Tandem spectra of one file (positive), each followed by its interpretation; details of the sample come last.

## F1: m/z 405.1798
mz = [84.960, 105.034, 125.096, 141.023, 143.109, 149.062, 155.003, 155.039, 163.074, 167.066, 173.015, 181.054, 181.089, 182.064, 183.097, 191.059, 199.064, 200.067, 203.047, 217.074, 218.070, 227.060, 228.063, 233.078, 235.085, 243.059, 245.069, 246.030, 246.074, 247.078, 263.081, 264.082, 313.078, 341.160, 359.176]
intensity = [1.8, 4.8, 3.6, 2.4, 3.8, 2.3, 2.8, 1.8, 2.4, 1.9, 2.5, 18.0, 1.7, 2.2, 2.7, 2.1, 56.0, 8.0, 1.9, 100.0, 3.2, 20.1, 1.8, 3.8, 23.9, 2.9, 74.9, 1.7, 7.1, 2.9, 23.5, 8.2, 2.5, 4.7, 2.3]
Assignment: Candidate ion formulas, none certain: C16H29N4O6S+ (score 0.09, explains 100%). Elutes at 75 s.

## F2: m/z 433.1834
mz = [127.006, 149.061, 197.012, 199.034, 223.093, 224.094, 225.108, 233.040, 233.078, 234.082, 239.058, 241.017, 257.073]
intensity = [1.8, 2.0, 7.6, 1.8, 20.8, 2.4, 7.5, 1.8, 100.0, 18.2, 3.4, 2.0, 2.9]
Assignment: Candidate ion formulas, none certain: C18H29N2O10+ (score 0.10, explains 92%). Elutes at 132 s.

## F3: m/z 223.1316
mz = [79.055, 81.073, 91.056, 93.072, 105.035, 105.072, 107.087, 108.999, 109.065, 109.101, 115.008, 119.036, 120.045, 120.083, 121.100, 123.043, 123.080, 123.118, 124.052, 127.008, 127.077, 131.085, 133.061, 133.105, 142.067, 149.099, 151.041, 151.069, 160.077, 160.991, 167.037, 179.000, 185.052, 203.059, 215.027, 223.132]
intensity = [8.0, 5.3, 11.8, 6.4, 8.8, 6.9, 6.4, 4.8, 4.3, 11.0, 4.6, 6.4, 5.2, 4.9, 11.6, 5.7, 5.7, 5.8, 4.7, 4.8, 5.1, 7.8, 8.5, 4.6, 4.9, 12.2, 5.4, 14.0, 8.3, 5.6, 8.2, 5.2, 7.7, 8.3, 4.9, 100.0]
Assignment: Small ions: 123.118 C9H15+, 107.087 C8H11+, 79.055 C6H7+. Elutes at 209 s.

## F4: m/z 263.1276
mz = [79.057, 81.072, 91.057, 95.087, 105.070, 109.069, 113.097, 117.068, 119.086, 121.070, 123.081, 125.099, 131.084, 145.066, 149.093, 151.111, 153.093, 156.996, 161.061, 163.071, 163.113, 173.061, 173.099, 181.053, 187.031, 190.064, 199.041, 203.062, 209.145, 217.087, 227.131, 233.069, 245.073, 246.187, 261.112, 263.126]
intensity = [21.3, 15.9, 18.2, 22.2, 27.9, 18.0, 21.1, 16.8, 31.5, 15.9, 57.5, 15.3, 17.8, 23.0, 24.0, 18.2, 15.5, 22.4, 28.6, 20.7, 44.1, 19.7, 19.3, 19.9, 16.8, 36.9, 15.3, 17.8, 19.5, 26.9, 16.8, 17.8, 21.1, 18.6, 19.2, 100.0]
label = ["", "", "", "C7H11+ (C8H8O4 lost)", "C8H9+ (C7H10O4 lost)", "", "C7H13O+ (C8H6O3 lost)", "", "C9H11+ (C6H8O4 lost)", "", "C8H11O+ (C7H8O3 lost)", "", "C10H11+ (C5H8O4 lost)", "C10H9O+ (C5H10O3 lost)", "", "C10H15O+ (C5H4O3 lost)", "C9H13O2+ (C6H6O2 lost)", "", "C10H9O2+ (C5H10O2 lost)", "", "C11H15O+ (C4H4O3 lost)", "C11H9O2+ (C4H10O2 lost)", "", "", "", "", "", "", "", "C13H13O3+ (C2H6O lost)", "", "", "", "", "", "precursor"]
Assignment: Best ion formula, uncertain: C15H19O4+. Elutes at 221 s.
Candidates for C15H18O4 [M+H]+, with the chance of each: C=C(C)C(=O)OC1C2C=CC3(C)C1OC(=O)C3(C)C2, p=0.17 | C=C(C)C(=O)OC1C2C=CC3(C)C1OC(=O)C3C2C, p=0.10 | CC=CC(=O)OC1C2C=CC3(C)C1OC(=O)C3C2C, p=0.06 | something else, p=0.67

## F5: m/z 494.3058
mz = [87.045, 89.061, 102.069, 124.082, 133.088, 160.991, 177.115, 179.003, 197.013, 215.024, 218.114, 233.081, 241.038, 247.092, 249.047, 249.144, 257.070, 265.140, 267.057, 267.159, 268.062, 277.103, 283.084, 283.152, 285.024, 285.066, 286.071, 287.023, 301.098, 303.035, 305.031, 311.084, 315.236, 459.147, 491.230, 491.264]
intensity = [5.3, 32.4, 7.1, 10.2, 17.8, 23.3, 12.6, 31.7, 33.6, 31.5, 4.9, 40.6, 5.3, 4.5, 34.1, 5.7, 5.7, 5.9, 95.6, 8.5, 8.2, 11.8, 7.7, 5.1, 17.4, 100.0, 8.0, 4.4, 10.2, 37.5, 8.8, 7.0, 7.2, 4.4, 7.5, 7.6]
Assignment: Small ions: 89.061 C4H9O2+, 87.045 C4H7O2+. Commonly read as 89.061 (polyethylene glycol unit), though other structures fit. Elutes at 240 s.

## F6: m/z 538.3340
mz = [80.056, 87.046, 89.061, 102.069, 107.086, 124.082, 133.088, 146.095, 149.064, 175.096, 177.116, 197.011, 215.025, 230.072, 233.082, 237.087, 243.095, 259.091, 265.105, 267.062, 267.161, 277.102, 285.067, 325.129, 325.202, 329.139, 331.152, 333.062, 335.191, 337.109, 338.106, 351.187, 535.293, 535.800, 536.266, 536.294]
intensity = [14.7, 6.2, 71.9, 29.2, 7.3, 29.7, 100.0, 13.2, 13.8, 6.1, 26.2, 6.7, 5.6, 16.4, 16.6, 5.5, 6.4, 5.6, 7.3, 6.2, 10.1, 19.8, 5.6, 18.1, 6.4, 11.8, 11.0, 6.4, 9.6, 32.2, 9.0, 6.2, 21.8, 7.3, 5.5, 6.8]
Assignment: Small ions: 89.061 C4H9O2+, 87.046 C4H7O2+. Commonly read as 89.061 (polyethylene glycol unit), though other structures fit. Elutes at 244 s.

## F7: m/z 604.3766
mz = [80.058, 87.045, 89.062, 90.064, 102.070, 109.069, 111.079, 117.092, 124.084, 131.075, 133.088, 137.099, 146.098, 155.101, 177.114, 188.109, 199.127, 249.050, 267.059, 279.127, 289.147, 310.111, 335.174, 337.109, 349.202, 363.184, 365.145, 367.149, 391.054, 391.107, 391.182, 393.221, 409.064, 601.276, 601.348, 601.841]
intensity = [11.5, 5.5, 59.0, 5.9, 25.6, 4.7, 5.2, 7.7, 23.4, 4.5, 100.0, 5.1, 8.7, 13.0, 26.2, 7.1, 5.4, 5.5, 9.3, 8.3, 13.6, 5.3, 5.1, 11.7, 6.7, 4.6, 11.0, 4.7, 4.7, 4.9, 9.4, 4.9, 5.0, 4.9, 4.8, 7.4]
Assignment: Small ions: 89.062 C4H9O2+, 87.045 C4H7O2+. Commonly read as 89.062 (polyethylene glycol unit), though other structures fit. Elutes at 251 s.

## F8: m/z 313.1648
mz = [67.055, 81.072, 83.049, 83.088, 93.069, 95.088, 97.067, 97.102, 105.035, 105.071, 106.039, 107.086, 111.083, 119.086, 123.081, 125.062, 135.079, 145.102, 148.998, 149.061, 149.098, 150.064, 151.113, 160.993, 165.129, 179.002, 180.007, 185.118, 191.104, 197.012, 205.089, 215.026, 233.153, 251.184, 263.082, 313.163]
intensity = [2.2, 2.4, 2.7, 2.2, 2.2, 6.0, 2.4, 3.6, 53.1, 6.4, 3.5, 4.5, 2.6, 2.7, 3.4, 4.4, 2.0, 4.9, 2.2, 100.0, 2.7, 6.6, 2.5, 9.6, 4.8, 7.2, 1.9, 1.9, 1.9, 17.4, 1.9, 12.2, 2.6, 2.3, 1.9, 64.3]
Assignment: Candidate ion formulas, none certain: C16H25O6+ (score 0.50, explains 62%). Elutes at 282 s.

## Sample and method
Mass spectrometer: maXis
Material: swab
Title: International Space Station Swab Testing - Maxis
Keywords: International Space Station, ISS, Swabs, Test
Accession: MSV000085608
